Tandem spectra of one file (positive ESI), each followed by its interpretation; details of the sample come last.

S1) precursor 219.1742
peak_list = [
    (219.1740, 1.00, "C15H23O+ (precursor)"),
    (203.1432, 0.33, "C14H19O+ (CH4 lost)"),
    (95.0497, 0.10, "C6H7O+ (C9H16 lost)"),
    (141.0001, 0.07),
    (53.0391, 0.07, "C4H5+ (C11H18O lost)"),
    (120.8578, 0.05),
    (124.0189, 0.04)
]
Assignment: Likely formula C15H22O ([M+H]+, ion C15H23O+). Estimated probability 0.86. Eluted at 540 s.

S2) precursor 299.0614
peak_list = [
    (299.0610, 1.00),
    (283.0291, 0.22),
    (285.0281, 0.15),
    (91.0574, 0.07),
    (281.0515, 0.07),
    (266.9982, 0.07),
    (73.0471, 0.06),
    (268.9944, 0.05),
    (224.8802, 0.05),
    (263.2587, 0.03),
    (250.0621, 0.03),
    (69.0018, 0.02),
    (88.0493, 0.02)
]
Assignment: Likely metal adduct ion. Estimated probability 0.52. Eluted at 541 s.

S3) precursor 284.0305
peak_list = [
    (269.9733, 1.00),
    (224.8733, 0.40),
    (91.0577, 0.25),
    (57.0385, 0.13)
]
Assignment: Likely inorganic or metal-containing ion. Estimated probability 0.65. Eluted at 543 s.

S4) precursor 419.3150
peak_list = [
    (71.0861, 1.00, "C5H11+"),
    (149.0233, 0.79, "C8H5O3+"),
    (57.0705, 0.52, "C4H9+"),
    (85.1015, 0.47, "C6H13+"),
    (221.0519, 0.15),
    (221.0775, 0.10),
    (303.3267, 0.06),
    (89.9078, 0.05),
    (170.0057, 0.05),
    (107.0705, 0.05, "C4H11O3+"),
    (79.9494, 0.04)
]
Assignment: Likely formula C26H42O4 ([M+H]+, ion C26H43O4+). Class: Benzene and substituted derivatives. Estimated probability 0.96. Eluted at 547 s.
Chance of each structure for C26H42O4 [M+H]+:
- Diisononyl phthalate, CC(C)CCCCCCOC(=O)c1ccccc1C(=O)OCCCCCCC(C)C: 30%
- Bis(3,5,5-trimethylhexyl) phthalate, CC(CCOC(=O)c1ccccc1C(=O)OCCC(C)CC(C)(C)C)CC(C)(C)C: 5%
- bis(2,4-dimethylheptyl) benzene-1,2-dicarboxylate, CCCC(C)CC(C)COC(=O)c1ccccc1C(=O)OCC(C)CC(C)CCC: 3%
- other: 62%

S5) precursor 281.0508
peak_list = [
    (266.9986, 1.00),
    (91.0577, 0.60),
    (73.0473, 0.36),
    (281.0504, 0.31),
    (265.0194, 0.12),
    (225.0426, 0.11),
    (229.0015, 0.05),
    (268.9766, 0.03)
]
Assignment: Likely siloxane background ion. Estimated probability 0.95. Eluted at 550 s.

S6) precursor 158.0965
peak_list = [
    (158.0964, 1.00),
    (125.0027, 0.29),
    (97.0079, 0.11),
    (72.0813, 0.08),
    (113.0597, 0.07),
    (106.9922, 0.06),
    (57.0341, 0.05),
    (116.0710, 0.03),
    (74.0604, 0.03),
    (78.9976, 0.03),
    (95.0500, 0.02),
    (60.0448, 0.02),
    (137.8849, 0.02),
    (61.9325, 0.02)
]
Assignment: The ion is C11H12N+. Possibly formed in the source. Eluted at 565 s.

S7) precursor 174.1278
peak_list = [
    (174.1276, 1.00, "C12H16N+ (precursor)"),
    (132.0809, 0.22, "C9H10N+ (C3H6 lost)"),
    (88.0219, 0.17),
    (89.9642, 0.09),
    (159.1042, 0.08, "C11H13N+•"),
    (118.0653, 0.08, "C8H8N+ (C4H8 lost)"),
    (167.0546, 0.07),
    (116.0704, 0.05),
    (57.0706, 0.05, "C4H9+ (C8H7N lost)"),
    (85.8708, 0.05),
    (145.0885, 0.04, "C10H11N+•"),
    (149.0445, 0.04)
]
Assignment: [M+H]+ of C12H15N; best candidate, uncertain: 2,2,4-Trimethyl-1,2-dihydroquinoline, CC1=CC(C)(C)Nc2ccccc21. Estimated probability 0.53. Eluted at 568 s.
Chance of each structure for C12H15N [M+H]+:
- 2,2,4-Trimethyl-1,2-dihydroquinoline, CC1=CC(C)(C)Nc2ccccc21: 53%
- other: 47%

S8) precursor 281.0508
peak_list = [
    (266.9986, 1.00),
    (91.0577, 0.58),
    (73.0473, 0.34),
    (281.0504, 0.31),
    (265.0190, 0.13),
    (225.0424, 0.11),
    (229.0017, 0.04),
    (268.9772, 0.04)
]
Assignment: Likely siloxane background ion. Estimated probability 0.95. Eluted at 575 s.

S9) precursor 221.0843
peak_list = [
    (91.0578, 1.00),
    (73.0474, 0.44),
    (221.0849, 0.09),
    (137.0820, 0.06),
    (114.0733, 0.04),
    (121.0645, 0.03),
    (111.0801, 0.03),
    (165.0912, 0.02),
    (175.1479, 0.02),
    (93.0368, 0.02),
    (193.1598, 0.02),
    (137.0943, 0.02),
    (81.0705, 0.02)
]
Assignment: Likely metal adduct ion. A better scan would help confirm this. Estimated probability 0.95. Eluted at 579 s.

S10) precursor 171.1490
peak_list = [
    (89.0713, 1.00, "C3H9N2O+ (C6H10 lost)"),
    (72.0449, 0.94, "C3H6NO+ (C6H13N lost)"),
    (171.1490, 0.76, "C9H19N2O+ (precursor)"),
    (83.0860, 0.30, "C6H11+ (C3H8N2O lost)"),
    (55.0549, 0.12, "C4H7+ (C5H12N2O lost)"),
    (69.0703, 0.04),
    (147.9682, 0.03),
    (84.0447, 0.03),
    (72.0811, 0.02),
    (93.0578, 0.02)
]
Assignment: Likely formula C9H18N2O ([M+H]+, ion C9H19N2O+). Estimated probability 0.90. Eluted at 585 s.
Chance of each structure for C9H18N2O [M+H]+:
- 3-Cyclohexyl-1,1-dimethylurea, CN(C)C(=O)NC1CCCCC1: 28%
- other: 72%

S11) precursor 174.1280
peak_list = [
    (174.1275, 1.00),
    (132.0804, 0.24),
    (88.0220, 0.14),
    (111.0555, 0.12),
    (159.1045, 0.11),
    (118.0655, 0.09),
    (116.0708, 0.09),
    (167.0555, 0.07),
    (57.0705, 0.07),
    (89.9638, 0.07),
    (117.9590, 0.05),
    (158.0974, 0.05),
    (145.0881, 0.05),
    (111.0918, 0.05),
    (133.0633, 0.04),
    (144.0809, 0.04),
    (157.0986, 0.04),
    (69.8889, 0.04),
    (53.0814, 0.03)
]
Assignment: The ion is C12H16N+. A better scan would help confirm this. Eluted at 590 s.

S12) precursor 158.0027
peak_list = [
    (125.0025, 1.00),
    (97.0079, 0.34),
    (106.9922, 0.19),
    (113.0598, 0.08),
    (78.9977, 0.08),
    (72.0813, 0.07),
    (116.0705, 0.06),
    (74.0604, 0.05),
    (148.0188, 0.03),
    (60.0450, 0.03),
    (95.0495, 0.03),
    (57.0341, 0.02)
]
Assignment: No formula scored well. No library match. Eluted at 591 s.

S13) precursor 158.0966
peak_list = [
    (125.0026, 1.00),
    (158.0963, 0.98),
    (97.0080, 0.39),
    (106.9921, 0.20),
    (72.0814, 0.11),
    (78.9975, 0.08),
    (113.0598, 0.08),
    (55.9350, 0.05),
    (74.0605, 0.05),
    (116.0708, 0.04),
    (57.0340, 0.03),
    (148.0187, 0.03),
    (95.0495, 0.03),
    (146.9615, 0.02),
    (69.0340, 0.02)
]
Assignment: The ion is C11H12N+. Possibly formed in the source. Much of the strong signal is not assigned to this ion. Eluted at 591 s.

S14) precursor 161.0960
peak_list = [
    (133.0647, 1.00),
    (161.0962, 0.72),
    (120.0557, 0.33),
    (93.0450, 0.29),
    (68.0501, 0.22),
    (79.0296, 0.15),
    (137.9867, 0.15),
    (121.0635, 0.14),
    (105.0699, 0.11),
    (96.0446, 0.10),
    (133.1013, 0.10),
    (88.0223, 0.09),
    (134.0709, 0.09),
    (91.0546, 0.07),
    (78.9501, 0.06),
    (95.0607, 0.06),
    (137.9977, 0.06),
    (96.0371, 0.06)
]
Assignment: Tentative composition C11H13O+. Eluted at 593 s.

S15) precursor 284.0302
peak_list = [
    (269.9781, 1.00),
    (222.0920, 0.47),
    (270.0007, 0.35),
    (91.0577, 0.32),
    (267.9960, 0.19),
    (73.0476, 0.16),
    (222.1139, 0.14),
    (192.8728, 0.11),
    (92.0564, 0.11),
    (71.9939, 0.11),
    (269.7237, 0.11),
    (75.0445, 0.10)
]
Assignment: Likely inorganic or metal-containing ion. A better scan would help confirm this. Estimated probability 0.77. Eluted at 594 s.

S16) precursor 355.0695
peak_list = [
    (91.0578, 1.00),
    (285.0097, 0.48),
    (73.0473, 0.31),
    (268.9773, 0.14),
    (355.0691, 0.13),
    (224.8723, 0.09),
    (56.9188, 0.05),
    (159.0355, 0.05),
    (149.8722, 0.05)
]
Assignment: Likely siloxane background ion. Estimated probability 0.95. Eluted at 595 s.

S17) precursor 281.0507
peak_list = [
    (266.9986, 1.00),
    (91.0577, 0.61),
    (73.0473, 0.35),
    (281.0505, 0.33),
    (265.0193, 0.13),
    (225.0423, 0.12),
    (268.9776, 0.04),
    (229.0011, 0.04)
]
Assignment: Likely siloxane background ion. Estimated probability 0.95. Eluted at 595 s.

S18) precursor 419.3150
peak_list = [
    (71.0861, 1.00, "C5H11+"),
    (149.0233, 0.91, "C8H5O3+"),
    (57.0705, 0.60, "C4H9+"),
    (85.1017, 0.51, "C6H13+"),
    (224.8721, 0.11),
    (164.0503, 0.05),
    (139.8334, 0.05),
    (167.0331, 0.05, "C8H7O4+"),
    (66.0540, 0.05),
    (66.0579, 0.04),
    (214.2124, 0.04),
    (52.0566, 0.04),
    (168.9424, 0.04),
    (73.8857, 0.04)
]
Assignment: Likely formula C26H42O4 ([M+H]+, ion C26H43O4+). Class: Benzene and substituted derivatives. Estimated probability 0.97. Eluted at 598 s.
Chance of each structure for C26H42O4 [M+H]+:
- Diisononyl phthalate, CC(C)CCCCCCOC(=O)c1ccccc1C(=O)OCCCCCCC(C)C: 30%
- Bis(3,5,5-trimethylhexyl) phthalate, CC(CCOC(=O)c1ccccc1C(=O)OCCC(C)CC(C)(C)C)CC(C)(C)C: 5%
- bis(2,4-dimethylheptyl) benzene-1,2-dicarboxylate, CCCC(C)CC(C)COC(=O)c1ccccc1C(=O)OCC(C)CC(C)CCC: 3%
- other: 62%

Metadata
Organism: Escherichia coli
MS platform: Q Exactive HF
Preparation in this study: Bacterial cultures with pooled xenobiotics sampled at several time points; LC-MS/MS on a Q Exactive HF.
Method: Q Exactive HF
Treatment: control (no xenobiotics)
Time: time point 2
Dataset: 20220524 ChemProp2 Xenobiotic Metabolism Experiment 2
